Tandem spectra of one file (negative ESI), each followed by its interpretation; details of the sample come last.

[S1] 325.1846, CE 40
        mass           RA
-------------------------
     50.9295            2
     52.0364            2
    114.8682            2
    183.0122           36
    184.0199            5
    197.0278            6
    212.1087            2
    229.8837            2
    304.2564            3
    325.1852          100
Tentatively 4-dodecan-6-ylbenzenesulfonic acid, CCCCCCC(CCCCC)c1ccc(S(=O)(=O)O)cc1 or a related isomer (C18H30O3S, [M-H]-). Class: Benzene and substituted derivatives. (p = 0.51). tR 1361 s.
Fragment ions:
- 183.0122 C8H7O3S- loss of C10H22
- 184.0199 C8H8O3S-•
- 197.0278 C9H9O3S- loss of C9H20
- 325.1852 C18H29O3S- precursor
Possible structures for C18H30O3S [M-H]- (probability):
- 4-dodecan-3-ylbenzenesulfonic acid, CCCCCCCCCC(CC)c1ccc(S(=O)(=O)O)cc1, p=0.30
- 4-dodecan-2-ylbenzenesulfonic acid, CCCCCCCCCCC(C)c1ccc(S(=O)(=O)O)cc1, p=0.09
- 4-dodecan-6-ylbenzenesulfonic acid, CCCCCCC(CCCCC)c1ccc(S(=O)(=O)O)cc1, p=0.03
- 4-(4,6,8-trimethylnonan-3-yl)benzenesulfonic acid, CCC(c1ccc(S(=O)(=O)O)cc1)C(C)CC(C)CC(C)C, p=0.03
- none of these, p=0.55

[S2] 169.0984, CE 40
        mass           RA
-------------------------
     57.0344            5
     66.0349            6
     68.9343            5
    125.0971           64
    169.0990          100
Composition C8H13N2O2-; not identified further. tR 1362 s.

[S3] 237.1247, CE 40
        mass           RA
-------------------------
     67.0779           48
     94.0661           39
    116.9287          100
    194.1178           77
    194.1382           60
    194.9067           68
Composition C12H17N2O3-; not identified further. A better scan would help confirm this. Much of the strong signal is not assigned to this ion. tR 1363 s.

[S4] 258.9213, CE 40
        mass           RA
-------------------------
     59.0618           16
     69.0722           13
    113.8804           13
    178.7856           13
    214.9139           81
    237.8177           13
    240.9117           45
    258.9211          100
Likely inorganic or metal-containing ion. (p = 0.65). tR 1365 s.

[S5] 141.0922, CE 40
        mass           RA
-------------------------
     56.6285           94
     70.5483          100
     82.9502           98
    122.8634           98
Composition C8H13O2-; not identified further. Possibly formed in the source. Much of the strong signal is not assigned to this ion. The spectrum may be mixed. tR 1365 s.

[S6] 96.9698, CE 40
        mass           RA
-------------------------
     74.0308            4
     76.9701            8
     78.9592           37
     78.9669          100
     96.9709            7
Likely inorganic or metal-containing ion. (p = 0.80). tR 1366 s.

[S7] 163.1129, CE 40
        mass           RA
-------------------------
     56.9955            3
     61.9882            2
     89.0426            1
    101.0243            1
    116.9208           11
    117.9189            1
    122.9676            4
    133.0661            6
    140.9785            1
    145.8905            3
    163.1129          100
Composition C11H15O-; not identified further. tR 1366 s.

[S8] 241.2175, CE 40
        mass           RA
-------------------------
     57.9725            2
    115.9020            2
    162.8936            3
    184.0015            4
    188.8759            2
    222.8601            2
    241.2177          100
Ion C15H29O2-, likely [M-H]- of C15H30O2; structure open. tR 1367 s.

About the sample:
Instrument: Thermo Q Exactive HF-X Orbitrap
Preparation in this study: Serum extracted with 10 volumes ice-cold 80% methanol with 13C6-hippuric acid internal standard; HILIC (SeQuant ZIC-pHILIC) LC-MS on Q Exactive HF-X, full MS with polarity switching; pooled QC with data-dependent MS/MS.
Sample metadata: run type: pooled QC; method: negative ion data-dependent MS/MS; material: Blood (serum); chromatography: HILIC; SeQuant ZIC- pHILIC (150 x 2.1mm,5um)
Title: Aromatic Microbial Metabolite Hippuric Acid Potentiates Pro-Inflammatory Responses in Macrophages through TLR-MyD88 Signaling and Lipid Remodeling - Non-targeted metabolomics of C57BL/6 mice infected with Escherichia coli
